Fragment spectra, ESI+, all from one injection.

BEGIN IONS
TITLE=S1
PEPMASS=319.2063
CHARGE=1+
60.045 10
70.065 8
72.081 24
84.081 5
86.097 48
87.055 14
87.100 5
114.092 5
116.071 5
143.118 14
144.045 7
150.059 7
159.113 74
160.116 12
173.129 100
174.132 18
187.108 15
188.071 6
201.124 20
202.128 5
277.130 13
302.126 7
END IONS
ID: By mass alone: 173.129 C8H17N2O2+, 159.113 C7H15N2O2+, 143.118 C7H15N2O+, 116.071 C5H10NO2+, 87.055 C3H7N2O+, 86.097 C5H12N+, 84.081 C5H10N+, 72.081 C4H10N+, 70.065 C4H8N+, 60.045 C2H6NO+. RT 126 s.

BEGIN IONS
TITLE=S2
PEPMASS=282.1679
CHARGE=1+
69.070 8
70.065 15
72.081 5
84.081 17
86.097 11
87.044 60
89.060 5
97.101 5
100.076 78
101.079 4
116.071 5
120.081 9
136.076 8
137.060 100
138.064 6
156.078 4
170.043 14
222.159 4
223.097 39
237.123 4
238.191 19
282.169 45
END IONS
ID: By mass alone: 100.076 C5H10NO+, 89.060 C4H9O2+, 87.044 C4H7O2+, 86.097 C5H12N+, 84.081 C5H10N+, 70.065 C4H8N+, 69.070 C5H9+. RT 126 s.

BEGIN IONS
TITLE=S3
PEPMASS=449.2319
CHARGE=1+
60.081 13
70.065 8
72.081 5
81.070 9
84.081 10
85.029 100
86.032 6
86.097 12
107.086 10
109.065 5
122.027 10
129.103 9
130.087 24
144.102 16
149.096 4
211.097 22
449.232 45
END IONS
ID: Candidate ion formulas, none certain: C20H37N2O7S+, score 0.66. If C20H37N2O7S+: fragments: 211.097 C11H15O4+, 149.096 C10H13O+, 144.102 C7H14NO2+, 130.087 C6H12NO2+, 129.103 C6H13N2O+, 122.027 C3H8NO2S+, 109.065 C7H9O+, 107.086 C8H11+, 86.097 C5H12N+, 85.029 C4H5O2+, 84.081 C5H10N+, 81.070 C6H9+, 72.081 C4H10N+, 70.065 C4H8N+, 60.081 C3H10N+. RT 127 s.

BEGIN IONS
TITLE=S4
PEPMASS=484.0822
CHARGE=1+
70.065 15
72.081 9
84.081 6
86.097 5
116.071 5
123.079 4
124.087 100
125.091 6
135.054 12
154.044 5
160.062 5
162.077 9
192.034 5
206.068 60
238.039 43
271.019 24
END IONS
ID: By mass alone: 162.077 C7H8N5+, 124.087 C6H10N3+, 116.071 C5H10NO2+, 84.081 C5H10N+, 72.081 C4H10N+, 70.065 C4H8N+. RT 128 s.

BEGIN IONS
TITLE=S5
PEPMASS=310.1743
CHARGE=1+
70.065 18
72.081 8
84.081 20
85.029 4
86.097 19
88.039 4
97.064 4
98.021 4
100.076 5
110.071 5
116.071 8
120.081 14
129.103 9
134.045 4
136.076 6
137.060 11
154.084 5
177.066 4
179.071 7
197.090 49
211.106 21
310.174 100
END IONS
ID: Likely formula C13H25N3O4 ([M+Na]+, ion C13H25N3NaO4+). (p = 0.87). RT 129 s.
Ranked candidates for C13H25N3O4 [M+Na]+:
  Ile-Gly-Val, CCC(C)C(N)C(=O)NCC(=O)NC(C(=O)O)C(C)C: 0.12
  none of these: 0.88
Annotated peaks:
  70.065 C4H8N+
  72.081 C4H10N+
  84.081 C5H10N+
  85.029 C4H5O2+
  86.097 C5H12N+
  88.039 C3H6NO2+
  98.021 C2H5NNaO2+
  100.076 C5H10NO+
  110.071 C5H8N3+
  116.071 C5H10NO2+
  120.081 C8H10N+
  129.103 C6H13N2O+
  134.045 C4H8NO4+
  136.076 C8H10NO+
  137.060 C8H9O2+
  154.084 C6H13NNaO2+
  179.071 C10H11O3+
  197.090 C7H14N2NaO3+
  211.106 C8H16N2NaO3+ (C5H9NO lost)
  310.174 C13H25N3NaO4+ precursor

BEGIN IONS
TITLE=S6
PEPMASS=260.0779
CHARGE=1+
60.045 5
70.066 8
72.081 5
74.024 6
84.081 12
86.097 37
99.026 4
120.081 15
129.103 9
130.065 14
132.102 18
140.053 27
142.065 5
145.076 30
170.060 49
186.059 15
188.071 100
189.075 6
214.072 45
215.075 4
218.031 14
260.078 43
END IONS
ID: Mass differences fit C3H6 to 218.031, CH2O2 to 214.072. Candidate ion formulas, none certain: C11H10N5O3+, score 0.60. Top candidate: [M+H]+ of C11H9N5O3. If C11H10N5O3+: fragment formulas: 214.072 C10H8N5O+, 145.076 C9H9N2+, 130.065 C9H8N+, 120.081 C8H10N+, 74.024 C2H4NO2+. RT 130 s.

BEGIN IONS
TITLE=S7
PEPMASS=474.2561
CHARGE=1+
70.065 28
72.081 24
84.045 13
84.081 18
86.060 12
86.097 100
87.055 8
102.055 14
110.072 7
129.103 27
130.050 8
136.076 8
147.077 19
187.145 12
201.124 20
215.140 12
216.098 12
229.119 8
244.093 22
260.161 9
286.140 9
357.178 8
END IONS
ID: Best ion formula, uncertain: C20H36N5O8+. (p = 0.50). RT 130 s.
Annotated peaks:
  70.065 C4H8N+
  72.081 C4H10N+
  84.045 C4H6NO+
  84.081 C5H10N+
  86.060 C4H8NO+
  86.097 C5H12N+
  87.055 C3H7N2O+
  102.055 C4H8NO2+
  110.072 C5H8N3+
  129.103 C6H13N2O+
  130.050 C5H8NO3+
  136.076 C8H10NO+
  147.077 C5H11N2O3+
  187.145 C9H19N2O2+
  201.124 C9H17N2O3+
  215.140 C10H19N2O3+
  216.098 C8H14N3O4+
  229.119 C10H17N2O4+
  244.093 C9H14N3O5+
  260.161 C11H22N3O4+
  286.140 C12H20N3O5+
  357.178 C15H25N4O6+

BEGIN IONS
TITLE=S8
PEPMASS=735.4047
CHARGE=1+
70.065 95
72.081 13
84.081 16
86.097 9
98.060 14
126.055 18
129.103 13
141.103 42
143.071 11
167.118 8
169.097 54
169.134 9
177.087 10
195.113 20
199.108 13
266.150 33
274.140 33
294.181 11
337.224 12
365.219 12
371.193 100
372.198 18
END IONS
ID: Likely formula C34H54N8O10 ([M+H]+, ion C34H55N8O10+). Class: Polypeptides. (p = 0.76). RT 131 s.
Ranked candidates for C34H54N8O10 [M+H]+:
  CC(N)C(=O)N1CCCC1C(=O)N1CCCC1C(=O)NC(C(=O)N1CCCC1C(=O)N1CCCC1C(=O)NC(C(=O)NCC(=O)O)C(C)O)C(C)C (in silico): 0.12
  none of these: 0.88
Annotated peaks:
  70.065 C4H8N+
  72.081 C4H10N+
  84.081 C5H10N+
  86.097 C5H12N+
  98.060 C5H8NO+
  126.055 C6H8NO2+
  129.103 C6H13N2O+
  141.103 C7H13N2O+
  143.071 C7H11O3+
  167.118 C9H15N2O+
  169.097 C8H13N2O2+
  169.134 C9H17N2O+
  177.087 C6H13N2O4+
  195.113 C10H15N2O2+
  199.108 C9H15N2O3+
  266.150 C13H20N3O3+
  274.140 C11H20N3O5+
  294.181 C15H24N3O3+
  337.224 C17H29N4O3+

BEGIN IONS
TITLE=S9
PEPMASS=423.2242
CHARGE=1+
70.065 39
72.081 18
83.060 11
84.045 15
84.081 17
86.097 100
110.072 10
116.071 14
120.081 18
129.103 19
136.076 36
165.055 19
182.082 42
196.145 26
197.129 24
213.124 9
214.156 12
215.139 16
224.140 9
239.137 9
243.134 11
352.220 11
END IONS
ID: Tentatively Gln-Leu-Tyr, CC(C)CC(NC(=O)C(N)CCC(N)=O)C(=O)NC(Cc1ccc(O)cc1)C(=O)O or a related isomer (C20H30N4O6, [M+H]+). Class: Polypeptides. (p = 0.52). RT 132 s.
Annotated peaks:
  70.065 C4H8N+
  72.081 C4H10N+
  83.060 C4H7N2+
  84.045 C4H6NO+
  84.081 C5H10N+
  86.097 C5H12N+
  110.072 C5H8N3+
  116.071 C5H10NO2+
  120.081 C8H10N+
  129.103 C6H13N2O+
  136.076 C8H10NO+
  165.055 C9H9O3+
  182.082 C9H12NO3+
  196.145 C10H18N3O+
  197.129 C10H17N2O2+
  213.124 C10H17N2O3+
  214.156 C10H20N3O2+
  215.139 C10H19N2O3+
  224.140 C11H18N3O2+
  243.134 C11H19N2O4+

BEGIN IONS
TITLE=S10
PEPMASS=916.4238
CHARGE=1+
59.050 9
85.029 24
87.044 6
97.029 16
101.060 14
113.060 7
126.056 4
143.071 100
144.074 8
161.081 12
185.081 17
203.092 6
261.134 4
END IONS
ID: By mass alone: 161.081 C7H13O4+, 143.071 C7H11O3+, 113.060 C6H9O2+, 101.060 C5H9O2+, 97.029 C5H5O2+, 87.044 C4H7O2+, 85.029 C4H5O2+, 59.050 C3H7O+. RT 133 s.

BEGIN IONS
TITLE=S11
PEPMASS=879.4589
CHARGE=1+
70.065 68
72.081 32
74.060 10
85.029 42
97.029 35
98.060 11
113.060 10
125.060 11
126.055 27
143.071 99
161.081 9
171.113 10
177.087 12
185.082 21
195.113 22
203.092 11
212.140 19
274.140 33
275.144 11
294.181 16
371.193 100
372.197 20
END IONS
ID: By mass alone: 171.113 C8H15N2O2+, 143.071 C7H11O3+, 126.055 C6H8NO2+, 125.060 C7H9O2+, 113.060 C6H9O2+, 98.060 C5H8NO+, 97.029 C5H5O2+, 85.029 C4H5O2+, 74.060 C3H8NO+, 72.081 C4H10N+, 70.065 C4H8N+. RT 134 s.

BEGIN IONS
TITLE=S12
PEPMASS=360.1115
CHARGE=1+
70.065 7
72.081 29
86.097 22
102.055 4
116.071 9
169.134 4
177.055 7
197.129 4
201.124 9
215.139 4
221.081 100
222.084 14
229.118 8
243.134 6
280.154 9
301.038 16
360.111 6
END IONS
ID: Mass differences fit C3H9N to 301.038. By mass alone: 116.071 C5H10NO2+, 86.097 C5H12N+, 72.081 C4H10N+, 70.065 C4H8N+. RT 136 s.

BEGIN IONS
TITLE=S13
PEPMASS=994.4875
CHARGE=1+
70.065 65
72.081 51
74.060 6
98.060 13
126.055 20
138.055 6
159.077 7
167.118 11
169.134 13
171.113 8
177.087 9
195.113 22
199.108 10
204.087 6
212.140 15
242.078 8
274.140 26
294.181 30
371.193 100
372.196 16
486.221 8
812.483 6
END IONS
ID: By mass alone: 171.113 C8H15N2O2+, 169.134 C9H17N2O+, 167.118 C9H15N2O+, 159.077 C6H11N2O3+, 138.055 C7H8NO2+, 126.055 C6H8NO2+, 98.060 C5H8NO+, 74.060 C3H8NO+, 72.081 C4H10N+, 70.065 C4H8N+. RT 136 s.

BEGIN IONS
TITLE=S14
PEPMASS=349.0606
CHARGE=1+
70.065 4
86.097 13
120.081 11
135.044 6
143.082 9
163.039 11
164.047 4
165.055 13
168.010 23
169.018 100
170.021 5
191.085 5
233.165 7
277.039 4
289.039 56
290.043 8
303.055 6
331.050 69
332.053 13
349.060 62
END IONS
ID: Likely formula C14H12N4O5S ([M+H]+, ion C14H13N4O5S+). (p = 0.78). RT 138 s.
Annotated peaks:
  70.065 C4H8N+
  120.081 C8H10N+
  135.044 C8H7O2+
  163.039 C9H7O3+
  165.055 C9H9O3+
  168.010 C5H4N4OS+•
  169.018 C5H5N4OS+
  277.039 C11H9N4O3S+ (C3H4O2 lost)
  289.039 C12H9N4O3S+ (C2H4O2 lost)
  303.055 C13H11N4O3S+ (CH2O2 lost)
  331.050 C14H11N4O4S+ (H2O lost)
  349.060 C14H13N4O5S+ precursor

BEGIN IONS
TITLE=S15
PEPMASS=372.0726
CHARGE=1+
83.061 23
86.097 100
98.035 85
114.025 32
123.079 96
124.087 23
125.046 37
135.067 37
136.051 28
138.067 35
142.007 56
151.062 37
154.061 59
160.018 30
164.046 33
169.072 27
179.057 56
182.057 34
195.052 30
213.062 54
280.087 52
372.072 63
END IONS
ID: By mass alone: 169.072 C6H9N4O2+, 154.061 C6H8N3O2+, 151.062 C6H7N4O+, 138.067 C6H8N3O+, 135.067 C6H7N4+, 124.087 C6H10N3+, 98.035 C3H4N3O+, 86.097 C5H12N+, 83.061 C4H7N2+. RT 139 s.

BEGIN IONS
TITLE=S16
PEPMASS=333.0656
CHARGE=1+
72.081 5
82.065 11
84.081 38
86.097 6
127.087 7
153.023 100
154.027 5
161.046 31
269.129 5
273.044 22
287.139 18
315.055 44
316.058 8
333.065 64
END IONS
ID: Mass differences fit H2O to 315.055, C2H4O2 to 273.044. Candidate ion formulas, none certain: C14H13N4O4S+, score 0.75. Top candidate: [M+H]+ of C14H12N4O4S. If C14H13N4O4S+: fragment formulas: 315.055 C14H11N4O3S+, 273.044 C12H9N4O2S+, 161.046 C7H5N4O+, 153.023 C5H5N4S+, 82.065 C5H8N+. RT 139 s.

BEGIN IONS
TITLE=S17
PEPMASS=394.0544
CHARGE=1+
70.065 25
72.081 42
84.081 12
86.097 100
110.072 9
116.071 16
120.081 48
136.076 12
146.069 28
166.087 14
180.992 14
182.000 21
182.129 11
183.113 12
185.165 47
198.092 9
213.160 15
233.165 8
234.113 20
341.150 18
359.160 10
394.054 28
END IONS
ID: By mass alone: 166.087 C9H12NO2+, 136.076 C8H10NO+, 120.081 C8H10N+, 116.071 C5H10NO2+, 110.072 C5H8N3+, 86.097 C5H12N+, 84.081 C5H10N+, 72.081 C4H10N+, 70.065 C4H8N+. RT 139 s.

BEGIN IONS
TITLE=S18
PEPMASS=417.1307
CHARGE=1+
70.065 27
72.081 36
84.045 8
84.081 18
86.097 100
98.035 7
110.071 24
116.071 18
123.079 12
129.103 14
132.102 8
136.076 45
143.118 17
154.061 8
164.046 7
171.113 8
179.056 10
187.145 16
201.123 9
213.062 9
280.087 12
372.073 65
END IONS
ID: Mass differences fit C2H7N to 372.073. By mass alone: 171.113 C8H15N2O2+, 154.061 C6H8N3O2+, 143.118 C7H15N2O+, 136.076 C8H10NO+, 132.102 C6H14NO2+, 129.103 C6H13N2O+, 116.071 C5H10NO2+, 110.071 C5H8N3+, 98.035 C3H4N3O+, 86.097 C5H12N+, 84.081 C5H10N+, 84.045 C4H6NO+, 72.081 C4H10N+, 70.065 C4H8N+. Candidate ion formulas, none certain: C21H17N6O4+, score 0.39. RT 139 s.

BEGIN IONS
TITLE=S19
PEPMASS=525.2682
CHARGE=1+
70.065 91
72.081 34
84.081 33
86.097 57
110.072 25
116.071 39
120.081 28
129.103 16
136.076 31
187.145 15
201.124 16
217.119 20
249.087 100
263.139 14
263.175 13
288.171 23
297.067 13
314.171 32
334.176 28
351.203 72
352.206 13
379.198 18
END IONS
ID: By mass alone: 136.076 C8H10NO+, 129.103 C6H13N2O+, 120.081 C8H10N+, 116.071 C5H10NO2+, 110.072 C5H8N3+, 86.097 C5H12N+, 84.081 C5H10N+, 72.081 C4H10N+, 70.065 C4H8N+. RT 141 s.

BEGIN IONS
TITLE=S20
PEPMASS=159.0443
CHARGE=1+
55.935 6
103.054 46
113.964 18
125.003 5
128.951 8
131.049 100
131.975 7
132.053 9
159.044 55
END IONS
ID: Best ion formula, uncertain: C10H7O2+. Possibly formed in the source. (p = 0.80). RT 141 s.
Annotated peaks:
  103.054 C8H7+ (C2O2 lost)
  131.049 C9H7O+ (CO lost)
  159.044 C10H7O2+ precursor

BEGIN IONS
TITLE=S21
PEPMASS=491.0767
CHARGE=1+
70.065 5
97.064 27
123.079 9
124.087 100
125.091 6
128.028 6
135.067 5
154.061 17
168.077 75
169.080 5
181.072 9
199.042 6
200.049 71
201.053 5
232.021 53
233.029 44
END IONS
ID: By mass alone: 168.077 C7H10N3O2+, 154.061 C6H8N3O2+, 124.087 C6H10N3+. RT 142 s.

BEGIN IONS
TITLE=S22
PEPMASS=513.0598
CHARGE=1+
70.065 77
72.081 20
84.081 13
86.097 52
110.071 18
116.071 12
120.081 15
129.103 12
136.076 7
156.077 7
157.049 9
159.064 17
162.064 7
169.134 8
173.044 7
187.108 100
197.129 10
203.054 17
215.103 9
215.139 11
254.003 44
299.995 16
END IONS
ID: By mass alone: 169.134 C9H17N2O+, 156.077 C6H10N3O2+, 136.076 C8H10NO+, 129.103 C6H13N2O+, 120.081 C8H10N+, 116.071 C5H10NO2+, 110.071 C5H8N3+, 86.097 C5H12N+, 84.081 C5H10N+, 72.081 C4H10N+, 70.065 C4H8N+. RT 142 s.

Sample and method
Sample origin: Homo sapiens
Instrument: Q Exactive
Study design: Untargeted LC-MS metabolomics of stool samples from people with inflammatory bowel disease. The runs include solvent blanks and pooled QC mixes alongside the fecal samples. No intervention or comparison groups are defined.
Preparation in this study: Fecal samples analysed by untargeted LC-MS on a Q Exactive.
Clinical group: inflammatory bowel disease
Material: feces
Project: IBD Stool Samples Metabolomics
